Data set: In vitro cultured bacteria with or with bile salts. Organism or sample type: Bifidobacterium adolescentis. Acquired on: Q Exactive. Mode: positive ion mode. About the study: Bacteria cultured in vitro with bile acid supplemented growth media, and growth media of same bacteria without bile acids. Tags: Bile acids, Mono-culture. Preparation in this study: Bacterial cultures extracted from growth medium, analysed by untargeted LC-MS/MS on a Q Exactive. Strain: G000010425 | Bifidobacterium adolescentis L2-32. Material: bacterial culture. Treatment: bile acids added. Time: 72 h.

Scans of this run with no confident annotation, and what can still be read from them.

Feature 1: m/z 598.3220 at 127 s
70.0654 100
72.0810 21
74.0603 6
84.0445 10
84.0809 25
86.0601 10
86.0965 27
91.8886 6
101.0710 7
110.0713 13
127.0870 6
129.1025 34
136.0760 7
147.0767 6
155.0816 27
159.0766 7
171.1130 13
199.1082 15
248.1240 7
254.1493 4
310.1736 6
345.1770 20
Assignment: Small ions: 129.1025 C6H13N2O+, 86.0965 C5H12N+, 84.0809 C5H10N+, 72.0810 C4H10N+, 70.0654 C4H8N+. Commonly read as 86.0965 (leucine or isoleucine immonium), 84.0809 (lysine or pipecolate immonium), 70.0654 (proline immonium), though other structures fit. No confident formula. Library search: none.

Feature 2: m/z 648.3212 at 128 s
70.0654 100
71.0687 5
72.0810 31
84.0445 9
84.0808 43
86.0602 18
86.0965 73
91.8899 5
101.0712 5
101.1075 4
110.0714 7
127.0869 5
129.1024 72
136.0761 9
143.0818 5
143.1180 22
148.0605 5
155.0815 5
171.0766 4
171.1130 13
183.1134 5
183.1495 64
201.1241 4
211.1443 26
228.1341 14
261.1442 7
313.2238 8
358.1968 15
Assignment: Ion C30H46N7O7S+, likely [M+H]+ of C30H45N7O7S; structure open. A better scan would help confirm this.

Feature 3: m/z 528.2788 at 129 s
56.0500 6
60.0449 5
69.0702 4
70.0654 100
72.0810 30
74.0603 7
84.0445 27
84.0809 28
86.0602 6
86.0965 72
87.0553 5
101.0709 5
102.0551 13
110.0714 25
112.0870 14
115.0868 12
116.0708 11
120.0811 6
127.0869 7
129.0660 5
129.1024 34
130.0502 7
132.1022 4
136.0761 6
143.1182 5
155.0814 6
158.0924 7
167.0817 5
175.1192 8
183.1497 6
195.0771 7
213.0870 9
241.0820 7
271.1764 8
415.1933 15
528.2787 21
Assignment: Small ions: 129.1024 C6H13N2O+, 86.0965 C5H12N+, 84.0809 C5H10N+, 72.0810 C4H10N+, 70.0654 C4H8N+. Commonly read as 86.0965 (leucine or isoleucine immonium), 84.0809 (lysine or pipecolate immonium), 70.0654 (proline immonium), though other structures fit. No confident formula. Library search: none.

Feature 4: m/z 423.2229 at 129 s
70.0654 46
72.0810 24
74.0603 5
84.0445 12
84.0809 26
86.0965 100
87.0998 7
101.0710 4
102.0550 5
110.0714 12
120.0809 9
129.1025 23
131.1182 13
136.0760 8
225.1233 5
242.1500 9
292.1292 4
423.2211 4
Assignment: Peaks explained: 86.0965 C5H12N+, 84.0809 C5H10N+, 72.0810 C4H10N+, 70.0654 C4H8N+. [M+H]+ of C20H30N4O6; a weak lead is Ile-Gln-Tyr, CCC(C)C(N)C(=O)NC(CCC(N)=O)C(=O)NC(Cc1ccc(O)cc1)C(=O)O or something close to it.
Ranked candidates for C20H30N4O6 [M+H]+: Ile-Gln-Tyr, CCC(C)C(N)C(=O)NC(CCC(N)=O)C(=O)NC(Cc1ccc(O)cc1)C(=O)O: 0.22 | Leu-Gln-Tyr, CC(C)CC(N)C(=O)NC(CCC(N)=O)C(=O)NC(Cc1ccc(O)cc1)C(=O)O: 0.04 | something else: 0.74

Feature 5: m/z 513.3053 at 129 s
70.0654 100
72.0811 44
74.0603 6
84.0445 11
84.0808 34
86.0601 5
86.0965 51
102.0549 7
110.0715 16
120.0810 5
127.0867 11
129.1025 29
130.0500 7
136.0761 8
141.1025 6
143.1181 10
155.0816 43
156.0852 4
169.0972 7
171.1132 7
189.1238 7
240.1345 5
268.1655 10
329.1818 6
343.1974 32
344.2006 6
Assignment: Ion C23H41N6O7+, likely [M+H]+ of C23H40N6O7; structure open. Class: Polypeptides. A better scan would help confirm this.

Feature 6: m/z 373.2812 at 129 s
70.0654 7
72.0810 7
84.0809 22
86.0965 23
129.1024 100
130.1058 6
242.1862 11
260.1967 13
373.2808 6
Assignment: Fragment formulas: 260.1967 C12H26N3O3+, 129.1024 C6H13N2O+, 86.0965 C5H12N+, 84.0809 C5H10N+. [M+H]+ of C18H36N4O4; a weak lead is Lys-Ile-Leu, CCC(C)C(NC(=O)C(N)CCCCN)C(=O)NC(CC(C)C)C(=O)O or something close to it. Class: Polypeptides.

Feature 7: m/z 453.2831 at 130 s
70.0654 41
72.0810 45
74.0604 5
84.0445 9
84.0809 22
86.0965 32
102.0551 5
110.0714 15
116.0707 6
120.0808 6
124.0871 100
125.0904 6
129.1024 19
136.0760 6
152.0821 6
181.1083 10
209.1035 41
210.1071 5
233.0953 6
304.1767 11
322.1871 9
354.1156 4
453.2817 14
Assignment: Ion C21H37N6O5+, likely [M+H]+ of C21H36N6O5; structure open. Class: Polypeptides. A better scan would help confirm this.

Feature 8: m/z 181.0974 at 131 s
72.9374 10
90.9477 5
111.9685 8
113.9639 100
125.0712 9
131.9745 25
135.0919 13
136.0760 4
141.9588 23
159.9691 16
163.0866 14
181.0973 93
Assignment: Neutral losses: H2O to 163.0866, CH2O2 to 135.0919. The ion is C9H13N2O2+. Possibly formed in the source. Much of the strong signal is not assigned to this ion.

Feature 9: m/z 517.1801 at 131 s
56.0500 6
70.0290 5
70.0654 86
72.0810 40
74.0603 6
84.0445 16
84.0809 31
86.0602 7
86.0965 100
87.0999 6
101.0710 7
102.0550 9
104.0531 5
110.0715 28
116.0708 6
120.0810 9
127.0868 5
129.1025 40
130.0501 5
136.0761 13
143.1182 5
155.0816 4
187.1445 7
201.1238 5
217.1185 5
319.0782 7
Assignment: Small ions: 129.1025 C6H13N2O+, 86.0965 C5H12N+, 84.0809 C5H10N+, 72.0810 C4H10N+, 70.0654 C4H8N+. Commonly read as 86.0965 (leucine or isoleucine immonium), 84.0809 (lysine or pipecolate immonium), 70.0654 (proline immonium), though other structures fit. No confident formula. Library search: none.

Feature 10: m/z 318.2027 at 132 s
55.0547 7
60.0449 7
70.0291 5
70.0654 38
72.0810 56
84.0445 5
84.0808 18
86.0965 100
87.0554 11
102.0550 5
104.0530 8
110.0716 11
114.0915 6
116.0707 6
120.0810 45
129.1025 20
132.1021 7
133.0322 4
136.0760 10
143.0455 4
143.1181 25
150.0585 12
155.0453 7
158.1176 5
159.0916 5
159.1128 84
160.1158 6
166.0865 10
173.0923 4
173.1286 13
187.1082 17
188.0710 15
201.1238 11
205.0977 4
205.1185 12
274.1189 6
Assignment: Ion C14H28N3O5+, likely [M+H]+ of C14H27N3O5; structure open. A better scan would help confirm this.

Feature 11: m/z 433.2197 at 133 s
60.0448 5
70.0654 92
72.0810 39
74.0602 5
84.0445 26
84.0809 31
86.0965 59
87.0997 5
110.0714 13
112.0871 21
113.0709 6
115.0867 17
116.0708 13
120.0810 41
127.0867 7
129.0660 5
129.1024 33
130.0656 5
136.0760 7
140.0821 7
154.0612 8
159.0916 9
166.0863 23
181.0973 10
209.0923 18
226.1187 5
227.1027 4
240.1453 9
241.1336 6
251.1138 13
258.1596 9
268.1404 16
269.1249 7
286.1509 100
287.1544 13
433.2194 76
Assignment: Peaks explained: 286.1509 C11H20N5O4+, 129.1024 C6H13N2O+, 120.0810 C8H10N+, 86.0965 C5H12N+, 72.0810 C4H10N+, 70.0654 C4H8N+. Ion C20H29N6O5+, likely [M+H]+ of C20H28N6O5; structure open.
Ranked candidates: N=C(N)NCCCC(NC(=O)C1CCC(=O)N1)C(=O)NC(Cc1ccccc1)C(=O)O as [M+H]+ (in silico): 0.16 | Glu-Arg-Phe, NC(N)=NCCCC(NC(=O)C(N)CCC(=O)O)C(=O)NC(Cc1ccccc1)C(=O)O as [M+H-H2O]+: 0.05 | something else: 0.79

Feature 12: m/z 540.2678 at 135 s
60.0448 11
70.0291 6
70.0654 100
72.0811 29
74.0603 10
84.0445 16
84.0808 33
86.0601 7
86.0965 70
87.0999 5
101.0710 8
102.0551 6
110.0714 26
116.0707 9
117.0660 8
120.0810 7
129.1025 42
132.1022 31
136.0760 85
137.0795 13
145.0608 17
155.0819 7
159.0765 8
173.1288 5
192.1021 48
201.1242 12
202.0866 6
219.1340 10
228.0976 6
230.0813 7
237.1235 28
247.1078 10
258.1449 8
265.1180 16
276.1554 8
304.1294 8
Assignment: Fragment formulas: 192.1021 C11H14NO2+, 136.0760 C8H10NO+, 86.0965 C5H12N+, 70.0654 C4H8N+. Ion formula probably C24H38N5O9+.

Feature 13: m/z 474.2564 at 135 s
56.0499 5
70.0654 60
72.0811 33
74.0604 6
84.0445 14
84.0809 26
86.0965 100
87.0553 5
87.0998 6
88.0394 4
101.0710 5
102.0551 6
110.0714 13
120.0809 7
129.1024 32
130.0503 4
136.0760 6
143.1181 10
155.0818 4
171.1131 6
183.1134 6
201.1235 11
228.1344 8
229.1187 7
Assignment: Main product ions: 129.1024 C6H13N2O+, 86.0965 C5H12N+, 84.0809 C5H10N+, 84.0445 C4H6NO+, 72.0811 C4H10N+, 70.0654 C4H8N+. Ion C20H36N5O8+, likely [M+H]+ of C20H35N5O8; structure open.

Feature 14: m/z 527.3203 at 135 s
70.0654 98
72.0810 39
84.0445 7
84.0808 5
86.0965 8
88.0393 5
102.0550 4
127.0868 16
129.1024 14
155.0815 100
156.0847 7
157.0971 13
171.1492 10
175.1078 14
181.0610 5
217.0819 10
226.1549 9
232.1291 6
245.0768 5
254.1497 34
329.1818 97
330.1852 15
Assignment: Fragments: 329.1818 C14H25N4O5+, 155.0815 C7H11N2O2+, 72.0810 C4H10N+, 70.0654 C4H8N+. Ion C24H43N6O7+, likely [M+H]+ of C24H42N6O7; structure open.

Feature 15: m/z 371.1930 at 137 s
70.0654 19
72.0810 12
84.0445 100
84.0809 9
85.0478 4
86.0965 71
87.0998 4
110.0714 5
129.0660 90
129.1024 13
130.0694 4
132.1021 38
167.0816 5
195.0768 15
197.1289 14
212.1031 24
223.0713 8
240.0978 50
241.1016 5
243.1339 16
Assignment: Peaks explained: 240.0978 C10H14N3O4+, 212.1031 C9H14N3O3+, 132.1021 C6H14NO2+, 129.0660 C5H9N2O2+, 86.0965 C5H12N+, 84.0445 C4H6NO+. Ion C16H27N4O6+, likely [M+H]+ of C16H26N4O6; structure open.
Ranked candidates for C16H26N4O6 [M+H]+: CC(C)CC(NC(=O)C(CCC(N)=O)NC(=O)C1CCC(=O)N1)C(=O)O (in silico): 0.09 | CCC(C)C(NC(=O)C(CCC(N)=O)NC(=O)C1CCC(=O)N1)C(=O)O (in silico): 0.03 | something else: 0.88

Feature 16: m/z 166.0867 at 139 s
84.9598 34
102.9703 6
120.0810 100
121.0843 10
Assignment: Neutral losses: CH2O2 to 120.0810. [M+H]+ of C9H11NO2; best candidate, uncertain: Phenylalanine, NC(Cc1ccccc1)C(=O)O.
Ranked candidates for C9H11NO2 [M+H]+: Phenylalanine, NC(Cc1ccccc1)C(=O)O: 0.50 | something else: 0.50
